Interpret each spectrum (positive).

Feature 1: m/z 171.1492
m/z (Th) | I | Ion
55.0550 | 0.133 | C4H7+
72.0450 | 0.960 | C3H6NO+ loss of C6H13N
83.0860 | 0.250 | C6H11+ loss of C3H8N2O
89.0714 | 1.000 | C3H9N2O+ loss of C6H10
100.1125 | 0.163 | C6H14N+ loss of C3H5NO
153.0001 | 0.040 | 
171.1493 | 0.865 | C9H19N2O+ precursor
C9H19N2O+; most likely C9H18N2O as [M+H]+. No structure assigned. Estimated probability 0.89. It comes off at 2.6 min.
Structure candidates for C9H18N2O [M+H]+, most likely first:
3-Cyclohexyl-1,1-dimethylurea, CN(C)C(=O)NC1CCCCC1 (28%)
something else (72%)

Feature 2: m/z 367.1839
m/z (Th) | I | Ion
74.0970 | 0.086 | C4H12N+
87.9912 | 0.056 | 
102.9159 | 0.050 | 
136.0757 | 0.061 | C8H10NO+
140.0686 | 0.166 | C5H11NNaO2+
154.0839 | 0.167 | C6H13NNaO2+
155.0315 | 0.147 | C5H8NaO4+
187.9817 | 0.055 | 
222.0133 | 0.062 | 
248.0488 | 0.054 | 
253.1518 | 0.533 | 
254.1000 | 0.501 | C10H17NNaO5+
268.1151 | 0.589 | 
303.3375 | 0.073 | 
367.1841 | 1.000 | C16H28N2NaO6+ precursor
C16H28N2NaO6+; most likely C16H28N2O6 as [M+Na]+. No structure assigned. Estimated probability 0.97. It comes off at 2.7 min.
Structure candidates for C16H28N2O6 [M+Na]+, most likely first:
CC(C)CC(NC(=O)CCCC(=O)O)C(=O)NC(C(=O)O)C(C)C (in silico) (7%)
CC(C)CC(NC(=O)C(NC(=O)CCCC(=O)O)C(C)C)C(=O)O (in silico) (3%)
something else (90%)

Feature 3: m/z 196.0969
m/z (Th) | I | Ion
55.9348 | 0.048 | 
68.0501 | 0.057 | C4H6N+
80.0498 | 0.103 | C5H6N+
82.0656 | 0.079 | C5H8N+
87.0443 | 0.060 | C4H7O2+
94.0655 | 0.055 | C6H8N+
106.0289 | 0.095 | C6H4NO+ loss of C4H10O2
122.0966 | 0.625 | C8H12N+ loss of C2H2O3
136.0757 | 1.000 | C8H10NO+ loss of C2H4O2
150.0911 | 0.506 | C9H12NO+ loss of CH2O2
154.0862 | 0.161 | C8H12NO2+ loss of C2H2O
168.1020 | 0.185 | C9H14NO2+ loss of CO
178.0863 | 0.108 | C10H12NO2+ loss of H2O
196.0959 | 0.354 | C10H14NO3+ precursor
C10H14NO3+; most likely C10H13NO3 as [M+H]+. No structure assigned. Estimated probability 0.79. It comes off at 2.7 min.
Structure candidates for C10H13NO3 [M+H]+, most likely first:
3-(5-formyl-2,4-dimethyl-1H-pyrrol-3-yl)propanoic acid, Cc1[nH]c(C=O)c(C)c1CCC(=O)O (7%)
2-(2-formylpyrrol-1-yl)-3-methylbutanoic acid, CC(C)C(C(=O)O)n1cccc1C=O (5%)
4-(2-formyl-5-methylpyrrol-1-yl)butanoic acid, Cc1ccc(C=O)n1CCCC(=O)O (3%)
something else (85%)

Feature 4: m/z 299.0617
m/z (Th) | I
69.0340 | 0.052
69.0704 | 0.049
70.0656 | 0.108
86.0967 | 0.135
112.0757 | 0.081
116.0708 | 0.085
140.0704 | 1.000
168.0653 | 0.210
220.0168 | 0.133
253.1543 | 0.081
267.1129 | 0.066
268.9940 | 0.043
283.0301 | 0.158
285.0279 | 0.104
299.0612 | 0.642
Ion formula probably C12H16N2O3PS+. This scan alone may not settle the call. It comes off at 2.7 min.

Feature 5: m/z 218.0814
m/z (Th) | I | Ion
118.0652 | 0.041 | C8H8N+
120.0809 | 0.054 | C8H10N+ loss of C4H2O3
144.0445 | 0.051 | C9H6NO+ loss of C3H6O2
148.0757 | 0.063 | C9H10NO+ loss of C3H2O2
172.0760 | 0.095 | C11H10NO+ loss of CH2O2
176.0706 | 1.000 | C10H10NO2+ loss of C2H2O
176.1066 | 0.130 | 
190.0869 | 0.085 | C11H12NO2+ loss of CO
200.0699 | 0.264 | 
200.1073 | 0.060 | 
218.0813 | 0.388 | C12H12NO3+ precursor
C12H12NO3+; most likely C12H11NO3 as [M+H]+. No structure assigned. Estimated probability 0.71. It comes off at 2.7 min.

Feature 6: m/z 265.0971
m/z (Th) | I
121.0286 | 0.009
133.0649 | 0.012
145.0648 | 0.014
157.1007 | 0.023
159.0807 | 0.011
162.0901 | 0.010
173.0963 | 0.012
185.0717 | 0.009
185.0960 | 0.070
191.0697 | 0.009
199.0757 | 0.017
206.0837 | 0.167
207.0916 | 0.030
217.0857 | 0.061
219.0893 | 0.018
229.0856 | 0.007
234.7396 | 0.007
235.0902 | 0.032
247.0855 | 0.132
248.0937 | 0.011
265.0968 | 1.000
C16H13N2O2+; most likely C16H12N2O2 as [M+H]+. No structure assigned. It comes off at 2.7 min.

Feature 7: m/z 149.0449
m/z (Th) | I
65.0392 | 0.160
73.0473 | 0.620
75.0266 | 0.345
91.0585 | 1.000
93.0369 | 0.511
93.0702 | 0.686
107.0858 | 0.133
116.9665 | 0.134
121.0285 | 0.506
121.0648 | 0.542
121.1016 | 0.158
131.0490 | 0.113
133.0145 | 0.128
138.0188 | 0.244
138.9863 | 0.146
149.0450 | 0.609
Unassigned. It comes off at 2.7 min.

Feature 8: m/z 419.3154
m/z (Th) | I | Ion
57.0706 | 0.477 | C4H9+
71.0862 | 1.000 | C5H11+
74.0969 | 0.086 | 
85.1017 | 0.438 | C6H13+
127.0387 | 0.045 | C6H7O3+
149.0233 | 0.816 | C8H5O3+
222.7913 | 0.098 | 
C26H43O4+; most likely C26H42O4 as [M+H]+. No structure assigned. Estimated probability 0.97. It comes off at 2.8 min.
Structure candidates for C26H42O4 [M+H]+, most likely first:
Diisononyl phthalate, CC(C)CCCCCCOC(=O)c1ccccc1C(=O)OCCCCCCC(C)C (30%)
Bis(3,5,5-trimethylhexyl) phthalate, CC(CCOC(=O)c1ccccc1C(=O)OCCC(C)CC(C)(C)C)CC(C)(C)C (5%)
bis(2,4-dimethylheptyl) benzene-1,2-dicarboxylate, CCCC(C)CC(C)COC(=O)c1ccccc1C(=O)OCC(C)CC(C)CCC (3%)
something else (62%)

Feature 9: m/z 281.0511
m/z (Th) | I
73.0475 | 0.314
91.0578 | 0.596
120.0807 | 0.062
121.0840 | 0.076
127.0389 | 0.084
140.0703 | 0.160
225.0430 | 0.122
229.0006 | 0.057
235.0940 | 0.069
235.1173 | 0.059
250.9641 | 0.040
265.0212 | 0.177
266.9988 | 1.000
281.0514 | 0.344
Reads as siloxane background ion. Estimated probability 0.95. It comes off at 2.8 min.

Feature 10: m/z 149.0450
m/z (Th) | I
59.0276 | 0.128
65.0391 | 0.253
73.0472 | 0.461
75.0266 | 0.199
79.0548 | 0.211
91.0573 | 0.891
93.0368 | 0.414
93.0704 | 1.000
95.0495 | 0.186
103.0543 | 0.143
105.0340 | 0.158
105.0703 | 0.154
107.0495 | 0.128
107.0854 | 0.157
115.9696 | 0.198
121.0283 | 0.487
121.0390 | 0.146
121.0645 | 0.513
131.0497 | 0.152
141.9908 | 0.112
By mass alone: 121.0283 C7H5O2+, 95.0495 C6H7O+, 79.0548 C6H7+. It comes off at 2.8 min.

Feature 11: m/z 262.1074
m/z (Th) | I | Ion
52.0149 | 0.023 | 
71.0187 | 0.026 | 
81.0336 | 0.028 | C5H5O+
91.0550 | 0.033 | C7H7+
116.0531 | 0.028 | 
120.0804 | 0.055 | C8H10N+
121.0650 | 0.040 | C8H9O+
146.0967 | 0.037 | C10H12N+
150.0551 | 0.035 | C8H8NO2+
170.0956 | 0.036 | 
172.0755 | 0.046 | C11H10NO+ loss of C3H6O3
172.1125 | 0.091 | C12H14N+ loss of C2H2O4
174.0917 | 0.041 | C11H12NO+ loss of C3H4O3
188.1081 | 0.046 | C12H14NO+ loss of C2H2O3
198.0921 | 0.107 | C13H12NO+ loss of CH2O2 + H2O
200.1068 | 0.333 | C13H14NO+ loss of CH2O3
202.0866 | 0.082 | C12H12NO2+ loss of C2H4O2
216.1014 | 0.287 | C13H14NO2+ loss of CH2O2
218.1175 | 0.039 | C13H16NO2+ loss of CO2
220.0976 | 0.032 | C12H14NO3+ loss of C2H2O
226.0866 | 0.116 | C14H12NO2+ loss of 2 H2O
234.1128 | 0.045 | C13H16NO3+ loss of CO
244.0973 | 0.163 | C14H14NO3+ loss of H2O
262.1070 | 1.000 | C14H16NO4+ precursor
C14H16NO4+; most likely C14H15NO4 as [M+H]+. No structure assigned. Estimated probability 0.86. It comes off at 2.8 min.

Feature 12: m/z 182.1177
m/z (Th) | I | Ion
57.0342 | 0.186 | C3H5O+
108.0811 | 0.070 | C7H10N+ loss of C3H6O2
116.9662 | 0.049 | 
136.0754 | 0.065 | C8H10NO+ loss of C2H6O
139.9821 | 0.083 | 
164.0715 | 0.112 | 
164.1069 | 1.000 | C10H14NO+ loss of H2O
182.1177 | 0.126 | C10H16NO2+ precursor
C10H16NO2+; most likely C10H15NO2 as [M+H]+. No structure assigned. Estimated probability 0.73. It comes off at 2.8 min.
Structure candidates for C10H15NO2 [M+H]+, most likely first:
Etilefrine, CCNCC(O)c1cccc(O)c1 (14%)
something else (86%)

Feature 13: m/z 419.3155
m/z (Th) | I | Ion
57.0706 | 0.439 | C4H9+
71.0861 | 1.000 | C5H11+
74.0969 | 0.066 | 
85.1016 | 0.426 | C6H13+
86.0965 | 0.049 | 
86.9035 | 0.047 | 
149.0233 | 0.790 | C8H5O3+
320.1293 | 0.043 | 
C26H43O4+; most likely C26H42O4 as [M+H]+. No structure assigned. Estimated probability 0.97. It comes off at 2.9 min.
Structure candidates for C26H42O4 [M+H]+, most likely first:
Diisononyl phthalate, CC(C)CCCCCCOC(=O)c1ccccc1C(=O)OCCCCCCC(C)C (30%)
Bis(3,5,5-trimethylhexyl) phthalate, CC(CCOC(=O)c1ccccc1C(=O)OCCC(C)CC(C)(C)C)CC(C)(C)C (5%)
bis(2,4-dimethylheptyl) benzene-1,2-dicarboxylate, CCCC(C)CC(C)COC(=O)c1ccccc1C(=O)OCC(C)CC(C)CCC (3%)
something else (62%)

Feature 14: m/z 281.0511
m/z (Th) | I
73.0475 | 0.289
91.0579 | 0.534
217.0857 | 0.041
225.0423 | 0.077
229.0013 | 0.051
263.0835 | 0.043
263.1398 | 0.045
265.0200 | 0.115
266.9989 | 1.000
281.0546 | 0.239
Reads as siloxane background ion. Estimated probability 0.95. It comes off at 2.9 min.

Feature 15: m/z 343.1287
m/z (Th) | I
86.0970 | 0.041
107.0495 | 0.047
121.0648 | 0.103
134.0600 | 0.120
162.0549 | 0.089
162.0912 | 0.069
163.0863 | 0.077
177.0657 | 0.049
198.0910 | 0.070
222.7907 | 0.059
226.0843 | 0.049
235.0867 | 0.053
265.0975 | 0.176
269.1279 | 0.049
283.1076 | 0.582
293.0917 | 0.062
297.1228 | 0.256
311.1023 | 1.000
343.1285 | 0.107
C18H19N2O5+; most likely C18H18N2O5 as [M+H]+. No structure assigned. It comes off at 2.9 min.

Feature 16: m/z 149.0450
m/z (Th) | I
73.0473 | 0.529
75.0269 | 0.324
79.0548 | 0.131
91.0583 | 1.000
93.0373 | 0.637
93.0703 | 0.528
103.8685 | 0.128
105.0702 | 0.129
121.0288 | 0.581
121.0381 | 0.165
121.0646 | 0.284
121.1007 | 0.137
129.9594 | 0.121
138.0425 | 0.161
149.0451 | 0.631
By mass alone: 79.0548 C6H7+. It comes off at 2.9 min.

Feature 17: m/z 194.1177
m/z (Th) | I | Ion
50.0754 | 0.034 | 
75.8927 | 0.030 | 
82.0659 | 0.076 | C5H8N+
94.0655 | 0.139 | C6H8N+
106.0649 | 0.061 | C7H8N+ loss of C4H8O2
110.0606 | 0.073 | C6H8NO+ loss of C5H8O
113.0605 | 0.055 | C6H9O2+ loss of C5H7N
120.0812 | 0.034 | C8H10N+ loss of C3H6O2
134.0965 | 0.250 | C9H12N+ loss of C2H4O2
135.0442 | 0.117 | C8H7O2+ loss of C3H9N
138.0550 | 0.574 | C7H8NO2+ loss of C4H8
148.0757 | 0.050 | C9H10NO+ loss of C2H6O
148.1122 | 0.500 | C10H14N+ loss of CH2O2
149.0594 | 0.083 | C9H9O2+ loss of C2H7N
162.0914 | 0.187 | C10H12NO+ loss of CH4O
166.0862 | 0.099 | C9H12NO2+ loss of C2H4
166.1227 | 0.046 | C10H16NO+ loss of CO
176.0708 | 0.204 | 
176.1071 | 0.147 | C11H14NO+ loss of H2O
194.1175 | 1.000 | C11H16NO2+ precursor
Ion formula C11H16NO2+; adduct and structure open. This scan alone may not settle the call. Estimated probability 0.96. It comes off at 2.9 min.

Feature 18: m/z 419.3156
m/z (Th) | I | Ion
57.0706 | 0.531 | C4H9+
71.0861 | 1.000 | C5H11+
74.0970 | 0.059 | 
85.1017 | 0.426 | C6H13+
149.0234 | 0.814 | C8H5O3+
C26H43O4+; most likely C26H42O4 as [M+H]+. No structure assigned. Likely class: Benzene and substituted derivatives. Estimated probability 0.98. It comes off at 3.0 min.
Structure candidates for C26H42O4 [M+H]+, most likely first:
Diisononyl phthalate, CC(C)CCCCCCOC(=O)c1ccccc1C(=O)OCCCCCCC(C)C (30%)
Bis(3,5,5-trimethylhexyl) phthalate, CC(CCOC(=O)c1ccccc1C(=O)OCCC(C)CC(C)(C)C)CC(C)(C)C (5%)
bis(2,4-dimethylheptyl) benzene-1,2-dicarboxylate, CCCC(C)CC(C)COC(=O)c1ccccc1C(=O)OCC(C)CC(C)CCC (3%)
something else (62%)

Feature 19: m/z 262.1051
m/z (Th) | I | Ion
55.9352 | 0.076 | 
69.0706 | 0.054 | C5H9+
69.0916 | 0.054 | 
80.8788 | 0.046 | 
81.0340 | 0.071 | C5H5O+
86.0969 | 0.079 | C5H12N+
91.0553 | 0.067 | C7H7+
108.0813 | 0.063 | C7H10N+
109.0279 | 0.058 | C6H5O2+
115.0387 | 0.065 | C5H7O3+
116.0532 | 0.061 | 
116.0621 | 0.065 | C9H8+•
120.0811 | 0.500 | C8H10N+
121.0656 | 0.062 | C8H9O+
121.0842 | 0.123 | 
131.0491 | 0.059 | C9H7O+
132.0811 | 0.054 | C9H10N+
146.0962 | 0.100 | C10H12N+
188.1053 | 0.069 | C10H15NNaO+ loss of C2H2O3
202.0857 | 0.112 | 
203.0701 | 0.111 | C12H11O3+ loss of H6NNaO
216.1018 | 0.246 | 
220.0972 | 0.268 | C12H14NO3+ loss of H3NaO
220.1792 | 0.248 | 
234.1129 | 0.057 | 
244.0585 | 0.058 | 
244.0964 | 0.189 | 
262.1065 | 1.000 | C12H17NNaO4+ precursor
C12H17NNaO4+; most likely C12H17NO4 as [M+Na]+. No structure assigned. This scan alone may not settle the call. Estimated probability 0.75. It comes off at 3.0 min.

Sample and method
The study covers: Botrytis cinerea, Bacillus subtilis
Mass spectrometer: Q Exactive HF
Preparation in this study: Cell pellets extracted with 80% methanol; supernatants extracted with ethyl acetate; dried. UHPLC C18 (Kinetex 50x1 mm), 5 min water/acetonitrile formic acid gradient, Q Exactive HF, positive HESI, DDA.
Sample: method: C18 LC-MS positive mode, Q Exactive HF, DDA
Title: Botrytis-Bacillus - Interaction
Repository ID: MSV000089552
